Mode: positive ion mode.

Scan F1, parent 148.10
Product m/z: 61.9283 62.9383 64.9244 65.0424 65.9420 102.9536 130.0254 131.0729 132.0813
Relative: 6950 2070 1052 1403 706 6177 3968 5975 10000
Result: Likely inorganic or metal-containing ion. A better scan would help confirm this. (p = 0.78). Eluted at 1114 s.

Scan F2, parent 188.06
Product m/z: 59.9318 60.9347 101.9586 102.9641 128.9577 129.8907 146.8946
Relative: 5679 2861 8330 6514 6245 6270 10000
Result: Likely inorganic or metal-containing ion. (p = 0.80). Eluted at 1109 s.

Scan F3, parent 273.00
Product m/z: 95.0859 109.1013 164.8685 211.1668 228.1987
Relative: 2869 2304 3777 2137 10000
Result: Likely inorganic or metal-containing ion. A better scan would help confirm this. (p = 0.78). Eluted at 1114 s.

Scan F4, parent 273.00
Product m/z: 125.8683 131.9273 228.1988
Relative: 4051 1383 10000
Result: Likely inorganic or metal-containing ion. A better scan would help confirm this. (p = 0.78). Eluted at 1111 s.

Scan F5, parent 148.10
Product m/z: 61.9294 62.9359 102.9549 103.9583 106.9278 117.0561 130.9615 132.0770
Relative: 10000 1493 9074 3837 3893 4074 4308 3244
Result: Likely inorganic or metal-containing ion. (p = 0.80). Eluted at 1109 s.

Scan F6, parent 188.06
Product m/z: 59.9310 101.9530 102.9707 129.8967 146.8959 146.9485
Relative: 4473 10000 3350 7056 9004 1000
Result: Likely inorganic or metal-containing ion. (p = 0.80). Eluted at 1114 s.

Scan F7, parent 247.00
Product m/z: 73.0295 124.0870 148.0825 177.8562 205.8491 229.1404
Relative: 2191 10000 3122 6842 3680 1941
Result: Likely inorganic or metal-containing ion. A better scan would help confirm this. (p = 0.78). Eluted at 1113 s.

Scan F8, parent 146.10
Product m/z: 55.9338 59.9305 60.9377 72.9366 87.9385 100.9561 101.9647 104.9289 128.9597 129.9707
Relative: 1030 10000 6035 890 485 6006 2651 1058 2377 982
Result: Likely inorganic or metal-containing ion. (p = 0.80). Eluted at 1115 s.

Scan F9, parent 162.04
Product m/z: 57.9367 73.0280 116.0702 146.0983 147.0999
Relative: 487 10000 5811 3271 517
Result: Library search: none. Formula: undetermined. By mass alone: 73.0280 C3H5O2+. Eluted at 1111 s.

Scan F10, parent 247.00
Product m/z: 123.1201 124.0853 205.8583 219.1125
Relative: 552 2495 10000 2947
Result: Likely inorganic or metal-containing ion. A better scan would help confirm this. (p = 0.78). Eluted at 1111 s.

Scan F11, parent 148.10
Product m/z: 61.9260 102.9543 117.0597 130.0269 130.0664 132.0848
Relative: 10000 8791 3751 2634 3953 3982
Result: Likely inorganic or metal-containing ion. A better scan would help confirm this. (p = 0.78). Eluted at 1112 s.

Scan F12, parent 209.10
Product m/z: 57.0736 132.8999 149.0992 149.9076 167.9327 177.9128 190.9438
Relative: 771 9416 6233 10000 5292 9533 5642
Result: Likely inorganic or metal-containing ion. (p = 0.80). Eluted at 1111 s.

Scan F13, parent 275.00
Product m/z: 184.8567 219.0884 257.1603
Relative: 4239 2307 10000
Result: Likely inorganic or metal-containing ion. A better scan would help confirm this. (p = 0.78). Eluted at 1111 s.

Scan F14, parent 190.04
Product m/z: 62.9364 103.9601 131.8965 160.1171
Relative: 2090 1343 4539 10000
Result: Likely inorganic or metal-containing ion. A better scan would help confirm this. (p = 0.78). Eluted at 1109 s.

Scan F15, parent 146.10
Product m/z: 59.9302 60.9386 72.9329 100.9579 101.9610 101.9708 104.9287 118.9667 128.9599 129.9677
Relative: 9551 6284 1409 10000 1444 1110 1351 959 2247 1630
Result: Likely inorganic or metal-containing ion. (p = 0.80). Eluted at 1110 s.

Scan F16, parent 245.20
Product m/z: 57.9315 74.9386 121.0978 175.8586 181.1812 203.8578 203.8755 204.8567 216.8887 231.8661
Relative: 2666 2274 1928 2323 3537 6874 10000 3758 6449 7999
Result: Likely inorganic or metal-containing ion. A better scan would help confirm this. (p = 0.78). Eluted at 1111 s.

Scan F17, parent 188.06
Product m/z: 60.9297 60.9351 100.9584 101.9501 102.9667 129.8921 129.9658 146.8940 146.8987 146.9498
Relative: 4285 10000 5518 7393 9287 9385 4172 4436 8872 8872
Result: Likely inorganic or metal-containing ion. A better scan would help confirm this. (p = 0.78). Eluted at 1111 s.

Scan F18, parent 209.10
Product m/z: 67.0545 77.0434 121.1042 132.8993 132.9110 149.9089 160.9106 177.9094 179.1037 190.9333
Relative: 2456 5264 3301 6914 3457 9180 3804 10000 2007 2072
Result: Likely inorganic or metal-containing ion. A better scan would help confirm this. (p = 0.78). Eluted at 1113 s.

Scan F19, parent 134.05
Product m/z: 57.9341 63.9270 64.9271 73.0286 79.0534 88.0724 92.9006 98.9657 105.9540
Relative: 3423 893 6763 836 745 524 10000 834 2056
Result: Likely inorganic or metal-containing ion. (p = 0.80). Eluted at 1112 s.

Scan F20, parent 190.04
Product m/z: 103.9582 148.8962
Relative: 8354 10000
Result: Likely inorganic or metal-containing ion. A better scan would help confirm this. (p = 0.78). Eluted at 1114 s.

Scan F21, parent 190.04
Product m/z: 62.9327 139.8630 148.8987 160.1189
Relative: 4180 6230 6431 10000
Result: Likely inorganic or metal-containing ion. A better scan would help confirm this. (p = 0.78). Eluted at 1112 s.

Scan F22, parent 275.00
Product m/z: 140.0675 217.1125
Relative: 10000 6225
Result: Likely inorganic or metal-containing ion. A better scan would help confirm this. (p = 0.78). Eluted at 1114 s.

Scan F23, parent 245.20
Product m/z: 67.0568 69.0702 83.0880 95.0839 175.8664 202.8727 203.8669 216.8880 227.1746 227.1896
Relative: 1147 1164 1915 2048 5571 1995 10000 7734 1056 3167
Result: Likely inorganic or metal-containing ion. A better scan would help confirm this. (p = 0.78). Eluted at 1113 s.

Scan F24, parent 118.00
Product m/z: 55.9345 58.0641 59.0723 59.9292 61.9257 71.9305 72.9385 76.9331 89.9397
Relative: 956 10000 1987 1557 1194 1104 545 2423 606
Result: Likely inorganic or metal-containing ion. A better scan would help confirm this. (p = 0.78). Eluted at 1110 s.

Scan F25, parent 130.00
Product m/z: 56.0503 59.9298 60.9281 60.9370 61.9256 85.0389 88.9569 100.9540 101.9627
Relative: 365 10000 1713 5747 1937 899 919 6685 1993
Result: Likely inorganic or metal-containing ion. (p = 0.80). Eluted at 1113 s.

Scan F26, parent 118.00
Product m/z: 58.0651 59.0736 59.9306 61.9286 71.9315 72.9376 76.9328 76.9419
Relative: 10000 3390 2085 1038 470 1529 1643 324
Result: Likely inorganic or metal-containing ion. A better scan would help confirm this. (p = 0.78). Eluted at 1115 s.

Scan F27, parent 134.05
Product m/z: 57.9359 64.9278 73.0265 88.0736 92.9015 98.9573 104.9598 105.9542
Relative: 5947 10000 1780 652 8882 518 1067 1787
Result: Likely inorganic or metal-containing ion. (p = 0.80). Eluted at 1109 s.

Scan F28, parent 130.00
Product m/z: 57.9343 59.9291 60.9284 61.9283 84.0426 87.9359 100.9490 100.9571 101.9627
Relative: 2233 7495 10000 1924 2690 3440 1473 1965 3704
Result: Likely inorganic or metal-containing ion. (p = 0.80). Eluted at 1110 s.

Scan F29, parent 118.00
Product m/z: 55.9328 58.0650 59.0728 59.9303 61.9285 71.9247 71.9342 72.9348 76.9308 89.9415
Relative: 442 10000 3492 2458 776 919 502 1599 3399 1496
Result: Likely inorganic or metal-containing ion. A better scan would help confirm this. (p = 0.78). Eluted at 1113 s.

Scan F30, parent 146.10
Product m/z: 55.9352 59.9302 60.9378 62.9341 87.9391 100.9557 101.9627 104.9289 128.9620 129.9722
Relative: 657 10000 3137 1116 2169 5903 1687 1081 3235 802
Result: Likely inorganic or metal-containing ion. (p = 0.80). Eluted at 1112 s.

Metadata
Sample origin: Mus musculus
MS platform: ABI Sciex 5600 TripleTOF
Study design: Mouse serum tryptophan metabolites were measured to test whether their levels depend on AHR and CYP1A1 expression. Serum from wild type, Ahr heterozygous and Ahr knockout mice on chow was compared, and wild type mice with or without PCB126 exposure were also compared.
Genotype: Ahr heterozygous (Ahr+/-)
Treatment: none (chow diet)
Material: serum
Run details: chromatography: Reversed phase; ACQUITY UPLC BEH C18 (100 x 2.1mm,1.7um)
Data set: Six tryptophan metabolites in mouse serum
